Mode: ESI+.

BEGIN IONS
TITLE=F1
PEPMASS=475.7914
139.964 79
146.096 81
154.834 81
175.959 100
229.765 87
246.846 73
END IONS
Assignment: Reads as inorganic or metal-containing ion. Retention time: 31.8 min. CE 55.

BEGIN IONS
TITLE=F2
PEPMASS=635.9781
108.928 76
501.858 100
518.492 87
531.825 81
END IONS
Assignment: Reads as inorganic or metal-containing ion. Retention time: 31.9 min. CE 55.

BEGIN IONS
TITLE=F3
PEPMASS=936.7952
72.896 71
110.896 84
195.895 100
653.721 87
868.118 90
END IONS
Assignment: Tentative composition C60H104NO6+. The selected precursor is its M+2 isotope peak. Retention time: 32.0 min. CE 55.

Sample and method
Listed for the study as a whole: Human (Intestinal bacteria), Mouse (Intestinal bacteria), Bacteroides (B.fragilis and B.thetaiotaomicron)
Instrument: Thermo Q-Exactive HF
Study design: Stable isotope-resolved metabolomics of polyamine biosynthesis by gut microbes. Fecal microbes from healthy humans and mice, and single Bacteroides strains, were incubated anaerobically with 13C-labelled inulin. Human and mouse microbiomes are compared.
Material: culture medium supernatant
Time: 24 h
Method: Fmoc-derivatization-LC-HRMS
Treatment: 13C-labelled inulin tracer
Project: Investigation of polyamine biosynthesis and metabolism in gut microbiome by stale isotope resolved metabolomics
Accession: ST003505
